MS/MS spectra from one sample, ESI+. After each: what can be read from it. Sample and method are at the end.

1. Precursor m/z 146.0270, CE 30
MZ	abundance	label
58.066	71	C3H8N+
72.081	228
74.007	35
84.081	82
86.990	36
100.022	1000	C4H6NS+
100.076	46
100.112	117
101.017	204
101.025	53
105.001	85	C3H5O2S+
112.112	37
128.107	54
129.104	73
129.139	52
130.086	115
144.011	38
146.027	452	C5H8NO2S+ precursor
Interpretation: C5H8NO2S+; most likely C5H7NO2S as [M+H]+. No structure assigned. Class: Carboxylic acids and derivatives. (p = 0.81). It comes off at 11.0 min.

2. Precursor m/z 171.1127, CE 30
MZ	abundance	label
70.029	81	C3H4NO+
74.061	41	C3H8NO+
81.070	59	C6H9+
86.006	178
89.071	52	C3H9N2O+
98.024	128	C4H4NO2+
109.065	165	C7H9O+
111.081	43	C7H11O+
114.001	278
123.081	47
125.096	50
125.107	136	C7H13N2+
126.091	53	C7H12NO+
152.047	66
152.071	106
154.086	46	C8H12NO2+
169.097	51
171.113	1000	C8H15N2O2+ precursor
Interpretation: C8H15N2O2+; most likely C8H14N2O2 as [M+H]+. No structure assigned. (p = 0.82). It comes off at 11.0 min.
Candidates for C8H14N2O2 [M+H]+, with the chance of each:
- 2-methyl-5-propan-2-yl-2,5-dihydropyrazine-3,6-diol, CC1N=C(O)C(C(C)C)N=C1O (0.12)
- 1,5-diazecane-2,6-dione, O=C1CCCCNC(=O)CCN1 (0.04)
- other (0.84)

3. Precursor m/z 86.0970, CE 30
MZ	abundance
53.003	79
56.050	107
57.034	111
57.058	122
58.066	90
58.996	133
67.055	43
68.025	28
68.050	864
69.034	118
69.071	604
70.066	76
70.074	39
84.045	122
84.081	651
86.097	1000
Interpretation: C5H12N+; most likely C5H11N as [M+H]+. No structure assigned. It comes off at 11.0 min.

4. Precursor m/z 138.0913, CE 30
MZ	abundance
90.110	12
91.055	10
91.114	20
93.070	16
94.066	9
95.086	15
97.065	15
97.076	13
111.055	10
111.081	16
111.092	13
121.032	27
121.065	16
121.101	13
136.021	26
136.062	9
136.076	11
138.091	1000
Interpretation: The ion is C8H12NO+. It comes off at 11.0 min.

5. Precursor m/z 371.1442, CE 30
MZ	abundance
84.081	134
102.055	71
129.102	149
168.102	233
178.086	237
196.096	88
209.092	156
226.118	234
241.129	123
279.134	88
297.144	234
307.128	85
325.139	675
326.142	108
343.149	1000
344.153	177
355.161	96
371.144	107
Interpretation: Neutral losses: CO to 343.149, CH2O2 to 325.139, C2H2O3 to 297.144, C6H10O5 to 209.092. Tentative formulas, best first: C16H23N2O8+ (78% of fragment height). Top candidate: [M+H]+ of C16H22N2O8. If C16H23N2O8+: peaks explained: 343.149 C15H23N2O7+, 325.139 C15H21N2O6+, 307.128 C15H19N2O5+, 297.144 C14H21N2O5+, 279.134 C14H19N2O4+, 209.092 C10H13N2O3+, 196.096 C10H14NO3+, 178.086 C10H12NO2+, 168.102 C9H14NO2+, 129.102 C6H13N2O+, 102.055 C4H8NO2+, 84.081 C5H10N+. It comes off at 11.0 min.

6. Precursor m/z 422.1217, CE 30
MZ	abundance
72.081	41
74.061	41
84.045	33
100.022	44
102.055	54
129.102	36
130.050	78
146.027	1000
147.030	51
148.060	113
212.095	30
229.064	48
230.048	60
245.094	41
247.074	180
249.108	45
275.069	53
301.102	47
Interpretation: Low-mass fragments fit 130.050 C5H8NO3+, 102.055 C4H8NO2+. Tentative formulas, best first: C15H24N3O9S+ (92% of fragment height). It comes off at 11.0 min.

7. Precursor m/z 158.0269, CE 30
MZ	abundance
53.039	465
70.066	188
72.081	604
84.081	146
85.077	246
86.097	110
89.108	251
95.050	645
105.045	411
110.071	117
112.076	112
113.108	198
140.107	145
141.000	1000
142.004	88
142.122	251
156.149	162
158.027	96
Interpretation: [M+H]+ of C6H7NO2S; best candidate, uncertain: Benzenesulfonamide, NS(=O)(=O)c1ccccc1. It comes off at 11.0 min.

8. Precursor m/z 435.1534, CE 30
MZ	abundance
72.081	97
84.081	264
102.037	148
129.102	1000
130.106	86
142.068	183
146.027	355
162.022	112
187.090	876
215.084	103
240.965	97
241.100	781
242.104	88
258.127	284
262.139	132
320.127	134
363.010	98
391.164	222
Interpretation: Neutral losses: CO2 to 391.164. Low-mass fragments fit 84.081 C5H10N+, 72.081 C4H10N+. Possible markers: 84.081 (lysine or pipecolate immonium). It comes off at 11.0 min.

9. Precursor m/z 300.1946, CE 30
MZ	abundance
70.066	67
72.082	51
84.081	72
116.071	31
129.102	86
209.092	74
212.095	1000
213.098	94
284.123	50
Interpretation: Low-mass fragments fit 84.081 C5H10N+, 72.082 C4H10N+, 70.066 C4H8N+. It comes off at 11.0 min.

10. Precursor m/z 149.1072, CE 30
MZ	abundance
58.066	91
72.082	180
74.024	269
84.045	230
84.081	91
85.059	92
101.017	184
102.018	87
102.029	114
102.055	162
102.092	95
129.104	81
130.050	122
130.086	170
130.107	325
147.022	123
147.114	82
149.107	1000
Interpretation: Low-mass fragments fit 84.081 C5H10N+, 72.082 C4H10N+, 58.066 C3H8N+. Possible markers: 84.081 (lysine or pipecolate immonium). It comes off at 11.0 min.

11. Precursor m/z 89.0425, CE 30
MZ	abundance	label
53.003	33
55.055	31
61.011	968	C2H5S+
71.086	44
72.081	919
73.085	48
89.042	1000	C4H9S+ precursor
Interpretation: The ion is C4H9S+. This scan alone may not settle the call. (p = 0.91). It comes off at 11.0 min.
Candidates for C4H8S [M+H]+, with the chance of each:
- Tetrahydrothiophene, C1CCSC1 (0.32)
- CS12CC1C2 (0.03)
- but-2-ene-2-thiol, CC=C(C)S (0.03)
- 1-(methylthio)prop-1-ene, CC=CSC (0.03)
- other (0.59)

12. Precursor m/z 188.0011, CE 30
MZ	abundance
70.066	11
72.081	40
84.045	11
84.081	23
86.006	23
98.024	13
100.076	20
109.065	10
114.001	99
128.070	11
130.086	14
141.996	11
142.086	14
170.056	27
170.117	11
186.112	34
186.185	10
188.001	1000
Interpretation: Tentative composition C6H6NO4S+. Another ion of the same compound would help confirm this. It comes off at 11.1 min.

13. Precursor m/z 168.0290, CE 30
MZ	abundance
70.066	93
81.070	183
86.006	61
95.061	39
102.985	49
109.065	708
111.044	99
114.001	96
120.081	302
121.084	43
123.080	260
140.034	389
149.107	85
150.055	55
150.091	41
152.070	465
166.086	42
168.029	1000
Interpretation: C7H6NO4+; most likely C7H5NO4 as [M+H]+. No structure assigned. It comes off at 11.1 min.

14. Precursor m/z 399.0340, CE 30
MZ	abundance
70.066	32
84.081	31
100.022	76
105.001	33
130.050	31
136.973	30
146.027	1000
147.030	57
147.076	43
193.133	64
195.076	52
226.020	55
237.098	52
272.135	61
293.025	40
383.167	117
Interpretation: Tentative formulas, best first: C11H15N2O12S+ (71% of fragment height). It comes off at 11.1 min.

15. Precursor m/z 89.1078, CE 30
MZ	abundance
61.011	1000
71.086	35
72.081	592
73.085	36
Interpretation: Tentative composition C4H13N2+. This scan alone may not settle the call. The spectrum may be mixed. It comes off at 11.1 min.

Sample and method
Sample origin: Mus musculus gut microbiota
Instrument: Thermo Q Exactive Orbitrap
Dose: 4 g/L
Material: culture medium of fecal microbiota
Method: HILIC positive mode
Treatment: 13C-cellulose
Time: 24 h
This injection: chromatography: HILIC; SeQuant ZIC-HILIC (150 x 2.1mm, 5um)
Project: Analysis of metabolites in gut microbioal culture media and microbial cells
